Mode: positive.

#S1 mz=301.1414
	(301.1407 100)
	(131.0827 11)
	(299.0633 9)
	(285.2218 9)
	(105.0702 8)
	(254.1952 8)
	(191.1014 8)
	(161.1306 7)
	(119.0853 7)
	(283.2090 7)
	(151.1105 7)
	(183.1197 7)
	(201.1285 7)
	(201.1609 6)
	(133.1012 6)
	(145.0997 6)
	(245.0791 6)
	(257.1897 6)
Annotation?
Composition C16H22NaO4+; not identified further. RT 6.1 min.

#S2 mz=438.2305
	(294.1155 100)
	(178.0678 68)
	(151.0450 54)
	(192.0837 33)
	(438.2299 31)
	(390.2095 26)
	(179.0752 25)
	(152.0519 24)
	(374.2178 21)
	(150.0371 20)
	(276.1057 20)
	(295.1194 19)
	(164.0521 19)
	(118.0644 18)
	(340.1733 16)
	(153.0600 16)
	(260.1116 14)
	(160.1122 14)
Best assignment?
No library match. No confident formula. Small ions: 160.1122 C11H14N+, 118.0644 C8H8N+. RT 6.2 min.

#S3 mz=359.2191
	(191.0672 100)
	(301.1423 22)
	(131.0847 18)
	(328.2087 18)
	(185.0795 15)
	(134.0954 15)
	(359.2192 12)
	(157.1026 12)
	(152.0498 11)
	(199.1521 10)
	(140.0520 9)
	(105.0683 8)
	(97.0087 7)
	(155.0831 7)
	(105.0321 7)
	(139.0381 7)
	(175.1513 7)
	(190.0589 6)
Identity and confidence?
Ion C20H32NaO4+, likely [M+Na]+ of C20H32O4; structure open. RT 6.2 min.
Peak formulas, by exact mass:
  359.2192: C20H32NaO4+ precursor
  301.1423: C16H22NaO4+
  191.0672: C9H12NaO3+
  139.0381: C7H7O3+
  131.0847: C10H11+
  105.0321: C5H6NaO+

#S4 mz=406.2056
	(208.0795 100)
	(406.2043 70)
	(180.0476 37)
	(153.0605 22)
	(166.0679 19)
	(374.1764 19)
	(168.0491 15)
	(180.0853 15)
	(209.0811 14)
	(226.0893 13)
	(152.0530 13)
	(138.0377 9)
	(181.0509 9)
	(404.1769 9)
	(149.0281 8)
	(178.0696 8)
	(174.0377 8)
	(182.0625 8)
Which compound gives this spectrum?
Best ion formula, uncertain: C22H32NO4S+. A better scan would help confirm this. RT 6.2 min.
Peak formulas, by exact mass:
  406.2043: C22H32NO4S+ precursor
  374.1764: C21H28NO3S+
  226.0893: C11H16NO2S+
  208.0795: C11H14NOS+
  182.0625: C9H12NOS+
  180.0853: C10H14NS+
  180.0476: C9H10NOS+
  178.0696: C10H12NS+
  174.0377: C10H8NS+
  166.0679: C9H12NS+
  153.0605: C8H11NS+•
  152.0530: C8H10NS+
  138.0377: C7H8NS+

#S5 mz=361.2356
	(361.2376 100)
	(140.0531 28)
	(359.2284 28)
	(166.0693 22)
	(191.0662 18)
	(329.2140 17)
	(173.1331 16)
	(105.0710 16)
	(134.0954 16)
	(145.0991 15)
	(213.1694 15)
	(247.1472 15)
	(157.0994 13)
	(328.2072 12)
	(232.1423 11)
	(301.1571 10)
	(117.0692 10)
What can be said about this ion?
Best ion formula, uncertain: C20H34NaO4+. A better scan would help confirm this. RT 6.3 min.

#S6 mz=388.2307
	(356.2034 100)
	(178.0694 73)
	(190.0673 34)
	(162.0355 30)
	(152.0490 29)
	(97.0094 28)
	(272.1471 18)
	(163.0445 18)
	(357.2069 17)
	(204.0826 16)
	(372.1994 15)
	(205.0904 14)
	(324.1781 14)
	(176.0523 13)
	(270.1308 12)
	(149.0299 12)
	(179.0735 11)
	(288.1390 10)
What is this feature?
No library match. No confident formula. Neutral losses: CH4O to 356.2034. RT 6.3 min.

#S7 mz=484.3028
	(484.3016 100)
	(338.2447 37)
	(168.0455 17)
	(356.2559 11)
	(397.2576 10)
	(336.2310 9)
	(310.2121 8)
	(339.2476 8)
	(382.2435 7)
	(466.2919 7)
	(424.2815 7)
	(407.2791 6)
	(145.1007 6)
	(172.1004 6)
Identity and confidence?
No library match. No confident formula. Neutral losses: H2O to 466.2919, C2H4O2 to 424.2815, C6H10O4 to 338.2447. Small ions: 145.1007 C11H13+. RT 6.3 min.

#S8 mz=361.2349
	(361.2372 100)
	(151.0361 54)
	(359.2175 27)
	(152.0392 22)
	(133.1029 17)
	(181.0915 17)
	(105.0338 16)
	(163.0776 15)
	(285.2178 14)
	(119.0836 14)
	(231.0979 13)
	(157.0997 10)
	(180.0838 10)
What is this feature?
Best ion formula, uncertain: C20H34NaO4+. RT 6.3 min.
Peak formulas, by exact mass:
  361.2372: C20H34NaO4+ precursor
  285.2178: C18H30NaO+
  231.0979: C12H16NaO3+
  151.0361: C6H8NaO3+
  105.0338: C7H5O+

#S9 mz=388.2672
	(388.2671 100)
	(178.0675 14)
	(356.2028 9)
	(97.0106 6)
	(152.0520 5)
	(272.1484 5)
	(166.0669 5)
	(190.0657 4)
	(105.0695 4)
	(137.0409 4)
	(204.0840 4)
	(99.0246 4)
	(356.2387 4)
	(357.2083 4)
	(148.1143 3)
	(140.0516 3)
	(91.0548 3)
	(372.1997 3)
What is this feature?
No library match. No confident formula. Neutral losses: CH4O to 356.2387. Small ions: 105.0695 C8H9+, 91.0548 C7H7+. Often a marker: 91.0548 (benzyl or tropylium); isomers are possible. RT 6.4 min.

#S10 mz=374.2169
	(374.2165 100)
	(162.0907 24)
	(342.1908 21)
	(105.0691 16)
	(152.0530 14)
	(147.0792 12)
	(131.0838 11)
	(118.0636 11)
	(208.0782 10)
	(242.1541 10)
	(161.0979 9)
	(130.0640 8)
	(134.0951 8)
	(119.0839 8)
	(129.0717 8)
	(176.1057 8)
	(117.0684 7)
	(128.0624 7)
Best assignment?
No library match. No confident formula. Neutral losses: CH4O to 342.1908. Small ions: 105.0691 C8H9+. RT 6.6 min.

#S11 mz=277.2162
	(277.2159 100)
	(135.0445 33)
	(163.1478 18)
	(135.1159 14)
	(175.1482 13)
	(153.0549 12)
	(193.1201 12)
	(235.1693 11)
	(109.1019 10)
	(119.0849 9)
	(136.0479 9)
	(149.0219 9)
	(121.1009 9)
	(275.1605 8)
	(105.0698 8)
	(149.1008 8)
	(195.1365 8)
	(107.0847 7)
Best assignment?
Tentatively the lipid FA 18:4 (C18H28O2, [M+H]+). RT 6.9 min.
Peak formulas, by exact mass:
  277.2159: C18H29O2+ precursor
  235.1693: C15H23O2+
  175.1482: C13H19+
  163.1478: C12H19+
  135.1159: C10H15+
  135.0445: C8H7O2+
  121.1009: C9H13+
  119.0849: C9H11+
  109.1019: C8H13+
  107.0847: C8H11+
  105.0698: C8H9+

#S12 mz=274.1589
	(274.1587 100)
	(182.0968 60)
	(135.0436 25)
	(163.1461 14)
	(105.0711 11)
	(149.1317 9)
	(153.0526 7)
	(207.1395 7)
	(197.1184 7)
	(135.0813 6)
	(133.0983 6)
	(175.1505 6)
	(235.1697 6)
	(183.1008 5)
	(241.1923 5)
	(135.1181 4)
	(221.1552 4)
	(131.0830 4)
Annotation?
Best ion formula, uncertain: C20H20N+. RT 6.9 min.

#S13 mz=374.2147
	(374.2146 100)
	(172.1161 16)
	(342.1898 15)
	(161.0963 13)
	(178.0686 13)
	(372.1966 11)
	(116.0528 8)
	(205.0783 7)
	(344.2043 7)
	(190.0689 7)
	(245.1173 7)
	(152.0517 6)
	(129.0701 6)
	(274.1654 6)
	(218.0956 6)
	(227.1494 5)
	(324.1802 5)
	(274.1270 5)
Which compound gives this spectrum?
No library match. Candidate ion formulas, none certain: C22H32NO2S+ (69% of fragment height). Neutral losses: CH2O to 344.2043, CH4O to 342.1898. Small ions: 129.0701 C10H9+. RT 6.9 min.

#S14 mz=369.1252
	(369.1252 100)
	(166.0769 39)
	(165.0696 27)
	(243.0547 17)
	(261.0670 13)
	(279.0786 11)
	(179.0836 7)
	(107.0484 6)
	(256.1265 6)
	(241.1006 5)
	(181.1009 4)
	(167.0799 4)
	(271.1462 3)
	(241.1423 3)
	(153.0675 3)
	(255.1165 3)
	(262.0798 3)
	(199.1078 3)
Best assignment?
Ion C21H22O4P+, likely [M+H]+ of C21H21O4P; structure open. Class: Organic phosphoric acids and derivatives. RT 7.0 min.
Structure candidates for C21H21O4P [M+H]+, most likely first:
  Tri-o-tolyl phosphate, Cc1ccccc1OP(=O)(Oc1ccccc1C)Oc1ccccc1C 0.21
  Tris(4-methylphenyl) phosphate, Cc1ccc(OP(=O)(Oc2ccc(C)cc2)Oc2ccc(C)cc2)cc1 0.15
  Tri-m-Tolyl Phosphate, Cc1cccc(OP(=O)(Oc2cccc(C)c2)Oc2cccc(C)c2)c1 0.11
  Cc1ccc(OP(=O)(Oc2cccc(C)c2)Oc2cccc(C)c2)cc1 0.03
  something else 0.50
Peak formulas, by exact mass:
  369.1252: C21H22O4P+ precursor
  271.1462: C21H19+
  261.0670: C14H14O3P+
  255.1165: C20H15+
  241.1006: C19H13+
  181.1009: C14H13+
  166.0769: C13H10+•
  165.0696: C13H9+
  153.0675: C5H14O3P+
  107.0484: C7H7O+

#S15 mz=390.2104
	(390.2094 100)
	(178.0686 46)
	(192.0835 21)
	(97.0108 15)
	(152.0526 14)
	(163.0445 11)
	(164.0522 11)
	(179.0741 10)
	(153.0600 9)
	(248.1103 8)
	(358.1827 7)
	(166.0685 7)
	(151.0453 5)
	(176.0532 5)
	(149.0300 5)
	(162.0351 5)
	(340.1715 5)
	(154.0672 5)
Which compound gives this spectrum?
Best ion formula, uncertain: C22H32NO3S+. RT 7.2 min.
Peak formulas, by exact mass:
  390.2094: C22H32NO3S+ precursor
  358.1827: C21H28NO2S+
  340.1715: C21H26NOS+
  248.1103: C14H18NOS+
  192.0835: C11H14NS+
  178.0686: C10H12NS+
  176.0532: C10H10NS+
  166.0685: C9H12NS+
  164.0522: C9H10NS+
  163.0445: C9H9NS+•
  153.0600: C8H11NS+•
  152.0526: C8H10NS+
  151.0453: C8H9NS+•
  149.0300: C8H7NS+•
  97.0108: C5H5S+

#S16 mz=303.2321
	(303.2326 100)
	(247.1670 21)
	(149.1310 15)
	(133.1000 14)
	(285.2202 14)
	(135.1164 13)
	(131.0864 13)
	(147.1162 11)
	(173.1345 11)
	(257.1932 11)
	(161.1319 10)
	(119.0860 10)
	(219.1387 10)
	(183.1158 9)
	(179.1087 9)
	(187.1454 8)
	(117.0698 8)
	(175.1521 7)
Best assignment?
Composition C20H31O2+; not identified further. RT 7.4 min.

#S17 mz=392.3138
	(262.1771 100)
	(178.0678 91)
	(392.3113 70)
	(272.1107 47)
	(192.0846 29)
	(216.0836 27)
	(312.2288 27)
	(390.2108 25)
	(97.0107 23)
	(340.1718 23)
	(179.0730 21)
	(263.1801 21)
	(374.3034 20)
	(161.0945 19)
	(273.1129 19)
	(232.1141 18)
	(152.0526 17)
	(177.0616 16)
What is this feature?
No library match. No confident formula. Neutral losses: H2O to 374.3034. RT 7.5 min.

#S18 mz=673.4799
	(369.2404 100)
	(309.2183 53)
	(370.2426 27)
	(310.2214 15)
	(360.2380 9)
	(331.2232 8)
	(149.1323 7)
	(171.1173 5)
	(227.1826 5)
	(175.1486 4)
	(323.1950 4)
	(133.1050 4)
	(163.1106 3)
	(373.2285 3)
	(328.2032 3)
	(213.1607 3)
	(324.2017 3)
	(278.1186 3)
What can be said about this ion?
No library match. Candidate ion formulas, none certain: C39H65N2O7+ (90% of fragment height). Small ions: 171.1173 C13H15+, 149.1323 C11H17+. RT 7.5 min.

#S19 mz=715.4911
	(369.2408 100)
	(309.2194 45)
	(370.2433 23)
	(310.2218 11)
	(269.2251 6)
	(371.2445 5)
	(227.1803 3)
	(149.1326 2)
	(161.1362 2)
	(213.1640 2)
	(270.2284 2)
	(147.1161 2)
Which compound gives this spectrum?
Best ion formula, uncertain: C44H68NaO6+. RT 7.5 min.

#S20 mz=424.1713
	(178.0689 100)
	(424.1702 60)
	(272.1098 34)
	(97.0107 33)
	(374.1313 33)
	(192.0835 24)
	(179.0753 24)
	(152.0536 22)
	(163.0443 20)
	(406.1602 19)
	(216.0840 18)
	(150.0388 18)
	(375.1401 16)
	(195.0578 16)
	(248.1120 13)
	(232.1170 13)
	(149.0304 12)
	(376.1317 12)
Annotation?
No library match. No confident formula. Neutral losses: H2O to 406.1602. RT 7.6 min.

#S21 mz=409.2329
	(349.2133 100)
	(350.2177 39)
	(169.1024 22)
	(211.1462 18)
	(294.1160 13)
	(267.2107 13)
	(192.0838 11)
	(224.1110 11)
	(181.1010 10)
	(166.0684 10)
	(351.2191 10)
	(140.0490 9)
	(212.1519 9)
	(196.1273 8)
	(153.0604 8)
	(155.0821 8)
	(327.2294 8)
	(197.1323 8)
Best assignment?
Best ion formula, uncertain: C24H34NaO4+. A better scan would help confirm this. RT 7.9 min.
Peak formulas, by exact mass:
  349.2133: C22H30NaO2+
  267.2107: C20H27+
  197.1323: C15H17+
  181.1010: C14H13+

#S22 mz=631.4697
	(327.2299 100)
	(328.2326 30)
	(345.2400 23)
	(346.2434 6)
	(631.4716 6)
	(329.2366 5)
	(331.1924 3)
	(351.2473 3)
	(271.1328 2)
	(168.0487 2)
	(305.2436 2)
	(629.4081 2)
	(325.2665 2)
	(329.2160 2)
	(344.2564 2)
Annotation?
Best ion formula, uncertain: C40H64NaO4+. RT 8.0 min.

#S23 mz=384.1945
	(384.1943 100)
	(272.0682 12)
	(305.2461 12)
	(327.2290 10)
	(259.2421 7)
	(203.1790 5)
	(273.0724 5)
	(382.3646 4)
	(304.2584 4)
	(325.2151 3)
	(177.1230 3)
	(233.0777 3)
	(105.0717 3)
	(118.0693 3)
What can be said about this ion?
Best ion formula, uncertain: C24H27NNaO2+. A better scan would help confirm this. RT 8.1 min.

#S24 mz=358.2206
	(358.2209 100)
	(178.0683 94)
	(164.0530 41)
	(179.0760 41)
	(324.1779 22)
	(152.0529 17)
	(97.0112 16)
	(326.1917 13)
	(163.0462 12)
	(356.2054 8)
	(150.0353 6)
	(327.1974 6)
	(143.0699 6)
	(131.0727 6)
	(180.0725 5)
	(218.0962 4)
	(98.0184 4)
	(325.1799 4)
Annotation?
Best ion formula, uncertain: C22H32NOS+. RT 8.4 min.
Structure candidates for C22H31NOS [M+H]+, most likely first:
  C=CCC(CCC=CC=CCCC=Cc1csc(C2CC2C)n1)OC (in silico) 0.12
  something else 0.88
Peak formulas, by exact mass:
  358.2209: C22H32NOS+ precursor
  326.1917: C21H28NS+
  324.1779: C21H26NS+
  179.0760: C10H13NS+•
  178.0683: C10H12NS+
  164.0530: C9H10NS+
  152.0529: C8H10NS+
  97.0112: C5H5S+

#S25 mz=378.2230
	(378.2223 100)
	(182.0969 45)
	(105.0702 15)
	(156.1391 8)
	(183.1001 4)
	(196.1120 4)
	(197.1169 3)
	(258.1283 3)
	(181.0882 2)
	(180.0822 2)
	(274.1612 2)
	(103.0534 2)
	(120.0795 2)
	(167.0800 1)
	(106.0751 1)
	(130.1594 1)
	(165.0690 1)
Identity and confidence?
Tentatively 4-(1-phenylethyl)-N-[4-(1-phenylethyl)phenyl]aniline, CC(c1ccccc1)c1ccc(Nc2ccc(C(C)c3ccccc3)cc2)cc1 (C28H27N, [M+H]+). Class: Benzene and substituted derivatives. RT 8.5 min.
Structure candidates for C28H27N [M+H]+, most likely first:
  4-(1-phenylethyl)-N-[4-(1-phenylethyl)phenyl]aniline, CC(c1ccccc1)c1ccc(Nc2ccc(C(C)c3ccccc3)cc2)cc1 0.67
  something else 0.33
Peak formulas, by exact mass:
  378.2223: C28H28N+ precursor
  258.1283: C19H16N+
  196.1120: C14H14N+
  182.0969: C13H12N+
  105.0702: C8H9+

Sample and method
Organism or sample type: Cyanobacteria
Instrument: maXis
Study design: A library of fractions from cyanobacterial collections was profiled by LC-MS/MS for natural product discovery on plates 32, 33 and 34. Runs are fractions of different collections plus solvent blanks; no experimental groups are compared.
Project: Cyanobacteria Plate 32 33 34
